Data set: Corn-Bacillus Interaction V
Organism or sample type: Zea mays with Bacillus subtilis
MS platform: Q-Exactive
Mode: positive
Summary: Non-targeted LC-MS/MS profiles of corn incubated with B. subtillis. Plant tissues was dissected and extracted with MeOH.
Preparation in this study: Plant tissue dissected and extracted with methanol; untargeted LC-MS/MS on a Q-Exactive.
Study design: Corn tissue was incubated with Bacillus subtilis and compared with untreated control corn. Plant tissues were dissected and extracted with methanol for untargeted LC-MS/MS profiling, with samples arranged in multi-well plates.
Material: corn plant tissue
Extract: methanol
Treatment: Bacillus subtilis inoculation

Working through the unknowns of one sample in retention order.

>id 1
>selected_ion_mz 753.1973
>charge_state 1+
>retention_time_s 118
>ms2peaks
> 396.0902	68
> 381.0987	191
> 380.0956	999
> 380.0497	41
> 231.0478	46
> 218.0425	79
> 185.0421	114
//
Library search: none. Candidate ion formulas, none certain: C35H38NaO17+, score 0.18.

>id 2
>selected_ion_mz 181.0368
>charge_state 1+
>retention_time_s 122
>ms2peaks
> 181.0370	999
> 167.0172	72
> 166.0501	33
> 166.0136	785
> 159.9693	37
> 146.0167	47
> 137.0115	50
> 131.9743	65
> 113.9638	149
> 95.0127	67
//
Likely calcium adduct ion: CaC2H11N3O4+. Confidence 0.57.

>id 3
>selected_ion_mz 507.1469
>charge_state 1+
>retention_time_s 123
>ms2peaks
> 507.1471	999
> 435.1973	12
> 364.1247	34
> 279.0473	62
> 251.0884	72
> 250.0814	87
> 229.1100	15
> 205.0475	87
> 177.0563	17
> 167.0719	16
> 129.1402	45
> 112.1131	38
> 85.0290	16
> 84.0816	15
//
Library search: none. No confident formula. Fragments with one fitting formula: 112.1131 C7H14N+, 85.0290 C4H5O2+, 84.0816 C5H10N+. Often a marker: 84.0816 (lysine or pipecolate immonium); isomers are possible.

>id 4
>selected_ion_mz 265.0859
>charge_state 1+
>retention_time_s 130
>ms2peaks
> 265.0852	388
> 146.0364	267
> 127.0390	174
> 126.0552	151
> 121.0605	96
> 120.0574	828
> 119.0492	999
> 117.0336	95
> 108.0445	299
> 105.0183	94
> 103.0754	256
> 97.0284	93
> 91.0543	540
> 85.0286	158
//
Ion formula probably C17H13O3+. Confidence 0.59.
Peak assignments: 85.0286: C4H5O2+ loss of C13H8O; 91.0543: C7H7+ loss of C10H6O3; 97.0284: C5H5O2+ loss of C12H8O; 117.0336: C8H5O+ loss of C9H8O2; 119.0492: C8H7O+ loss of C9H6O2; 120.0574: C8H8O+•; 127.0390: C6H7O3+ loss of C11H6; 146.0364: C9H6O2+•; 265.0852: C17H13O3+ (precursor)

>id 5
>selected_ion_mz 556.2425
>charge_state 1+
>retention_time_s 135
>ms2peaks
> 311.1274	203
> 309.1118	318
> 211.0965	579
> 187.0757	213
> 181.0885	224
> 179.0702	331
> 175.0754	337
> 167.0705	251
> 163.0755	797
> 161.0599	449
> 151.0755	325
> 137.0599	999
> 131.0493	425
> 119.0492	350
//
Ion formula probably C26H38NO12+. A better scan would help confirm this. Confidence 0.86.
Peak assignments: 119.0492: C8H7O+; 131.0493: C9H7O+; 137.0599: C8H9O2+; 151.0755: C9H11O2+; 161.0599: C10H9O2+; 163.0755: C10H11O2+; 167.0705: C9H11O3+; 175.0754: C11H11O2+; 179.0702: C10H11O3+; 181.0885: C13H11N+•; 187.0757: C12H11O2+; 211.0965: C11H15O4+

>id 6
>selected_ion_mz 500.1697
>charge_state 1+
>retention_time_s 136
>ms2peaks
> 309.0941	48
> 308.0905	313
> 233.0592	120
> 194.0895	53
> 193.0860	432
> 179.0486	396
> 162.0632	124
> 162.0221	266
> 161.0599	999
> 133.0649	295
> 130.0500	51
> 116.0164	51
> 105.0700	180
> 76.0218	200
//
[M+H]+ of C21H29N3O9S; a weak lead is S-sinapylglutathione, COc1cc(C=CCSCC(NC(=O)CCC(N)C(=O)O)C(=O)NCC(=O)O)cc(OC)c1O or something close to it. Likely class: Carboxylic acids and derivatives. Confidence 0.50.
Chance of each structure for C21H29N3O9S [M+H]+: 0.43 S-sinapylglutathione, COc1cc(C=CCSCC(NC(=O)CCC(N)C(=O)O)C(=O)NCC(=O)O)cc(OC)c1O; 0.06 sinapyl-glutathione, COc1cc(C=CCNC(CCC(=O)NC(CS)C(=O)NCC(=O)O)C(=O)O)cc(OC)c1O; 0.51 other
Peak assignments: 76.0218: C2H6NS+; 105.0700: C8H9+; 116.0164: C4H6NOS+; 130.0500: C5H8NO3+; 133.0649: C9H9O+; 161.0599: C10H9O2+; 162.0221: C5H8NO3S+; 193.0860: C11H13O3+

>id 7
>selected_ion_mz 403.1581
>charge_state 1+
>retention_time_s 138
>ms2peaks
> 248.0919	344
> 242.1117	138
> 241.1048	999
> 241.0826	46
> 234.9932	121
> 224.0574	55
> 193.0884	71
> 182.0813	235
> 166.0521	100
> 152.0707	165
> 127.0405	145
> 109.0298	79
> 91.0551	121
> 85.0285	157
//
C16H28NaO10+; most likely C16H28O10 as [M+Na]+. No structure assigned. Confidence 0.80.
Peak assignments: 85.0285: C4H5O2+; 91.0551: C7H7+; 241.1048: C10H18NaO5+ loss of C6H10O5

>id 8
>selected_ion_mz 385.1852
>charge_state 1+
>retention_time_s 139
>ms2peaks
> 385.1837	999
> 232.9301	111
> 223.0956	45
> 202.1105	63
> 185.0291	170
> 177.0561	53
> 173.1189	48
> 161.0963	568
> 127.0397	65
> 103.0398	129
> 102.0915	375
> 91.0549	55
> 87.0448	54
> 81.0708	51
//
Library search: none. No confident formula. Fragments with one fitting formula: 127.0397 C6H7O3+, 103.0398 C4H7O3+, 91.0549 C7H7+, 87.0448 C4H7O2+, 81.0708 C6H9+.

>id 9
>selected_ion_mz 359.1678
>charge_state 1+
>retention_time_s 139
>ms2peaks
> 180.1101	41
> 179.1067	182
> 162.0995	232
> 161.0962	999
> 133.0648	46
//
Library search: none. No confident formula.

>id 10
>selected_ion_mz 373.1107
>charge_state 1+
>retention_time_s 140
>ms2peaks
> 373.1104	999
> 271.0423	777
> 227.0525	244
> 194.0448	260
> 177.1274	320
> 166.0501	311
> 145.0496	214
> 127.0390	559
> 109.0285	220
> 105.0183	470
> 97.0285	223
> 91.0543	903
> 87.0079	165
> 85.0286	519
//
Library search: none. No confident formula. Mass differences fit C6H10O4 to 227.0525. Fragments with one fitting formula: 105.0183 C3H5O4+, 91.0543 C7H7+, 87.0079 C3H3O3+, 85.0286 C4H5O2+. Often a marker: 91.0543 (benzyl or tropylium); isomers are possible.

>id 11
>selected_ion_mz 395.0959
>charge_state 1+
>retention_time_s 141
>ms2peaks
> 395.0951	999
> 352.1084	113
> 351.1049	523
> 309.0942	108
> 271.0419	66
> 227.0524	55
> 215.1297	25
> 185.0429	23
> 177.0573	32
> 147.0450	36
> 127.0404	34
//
C16H20NaO10+; most likely C16H20O10 as [M+Na]+. No structure assigned. Confidence 0.90.
Chance of each structure for C16H20O10 [M+Na]+: 0.16 COc1ccc(OC2OC(COC(=O)CC(=O)O)C(O)C(O)C2O)cc1 (in silico); 0.84 other
Peak assignments: 147.0450: C9H7O2+; 185.0429: C6H10NaO5+; 227.0524: C8H12NaO6+ loss of C8H8O4; 271.0419: C9H12NaO8+ loss of C7H8O2; 309.0942: C13H18NaO7+ loss of C3H2O3; 351.1049: C15H20NaO8+ loss of CO2; 395.0951: C16H20NaO10+ (precursor)

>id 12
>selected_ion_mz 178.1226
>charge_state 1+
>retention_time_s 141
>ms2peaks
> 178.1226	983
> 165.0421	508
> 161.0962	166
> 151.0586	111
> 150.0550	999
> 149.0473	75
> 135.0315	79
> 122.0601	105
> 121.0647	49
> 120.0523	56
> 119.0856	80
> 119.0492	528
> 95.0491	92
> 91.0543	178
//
C11H16NO+; most likely C11H15NO as [M+H]+. No structure assigned.

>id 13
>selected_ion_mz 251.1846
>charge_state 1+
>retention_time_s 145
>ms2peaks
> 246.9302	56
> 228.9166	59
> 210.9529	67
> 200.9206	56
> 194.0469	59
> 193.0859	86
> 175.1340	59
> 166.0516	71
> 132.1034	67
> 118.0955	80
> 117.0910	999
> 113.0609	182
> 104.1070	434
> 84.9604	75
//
C12H27O5+; most likely C12H26O5 as [M+H]+. No structure assigned. Likely class: Organooxygen compounds. Confidence 0.89.
Chance of each structure for C12H26O5 [M+H]+: 0.18 Tetrapropylene glycol, CC(O)COC(C)COC(C)COC(C)CO; 0.10 CC(O)COCC(C)OC(C)COCC(C)O; 0.03 3-[3-[3-(3-hydroxypropoxy)propoxy]propoxy]propan-1-ol, OCCCOCCCOCCCOCCCO; 0.69 other
Peak assignments: 117.0910: C6H13O2+ loss of C6H14O3; 175.1340: C9H19O3+ loss of C3H8O2

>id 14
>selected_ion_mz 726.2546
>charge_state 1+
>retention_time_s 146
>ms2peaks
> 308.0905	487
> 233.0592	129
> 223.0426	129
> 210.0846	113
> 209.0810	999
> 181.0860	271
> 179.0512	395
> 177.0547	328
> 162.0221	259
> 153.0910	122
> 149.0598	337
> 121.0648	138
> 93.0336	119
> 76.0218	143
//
Ion formula probably C32H44N3O14S+. Likely class: Carboxylic acids and derivatives. Confidence 0.84.
Chance of each structure for C32H43N3O14S [M+H]+: 0.12 COc1cc(C(SCC(NC(=O)CCC(N)C(=O)O)C(=O)NCC(=O)O)C(CO)Oc2c(OC)cc(C=CCO)cc2OC)cc(OC)c1O (in silico); 0.88 other
Peak assignments: 76.0218: C2H6NS+; 93.0336: C6H5O+; 121.0648: C8H9O+; 149.0598: C9H9O2+; 153.0910: C9H13O2+; 162.0221: C5H8NO3S+; 177.0547: C10H9O3+; 179.0512: C8H9N3S+•; 181.0860: C10H13O3+; 209.0810: C11H13O4+; 223.0426: C11H11O3S+

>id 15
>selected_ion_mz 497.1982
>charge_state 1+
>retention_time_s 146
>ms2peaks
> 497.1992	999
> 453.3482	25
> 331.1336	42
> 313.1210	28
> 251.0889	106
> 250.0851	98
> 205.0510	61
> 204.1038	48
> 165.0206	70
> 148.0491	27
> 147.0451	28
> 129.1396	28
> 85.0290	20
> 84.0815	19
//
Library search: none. No confident formula. Fragments with one fitting formula: 129.1396 C7H17N2+, 85.0290 C4H5O2+, 84.0815 C5H10N+. Often a marker: 84.0815 (lysine or pipecolate immonium); isomers are possible.
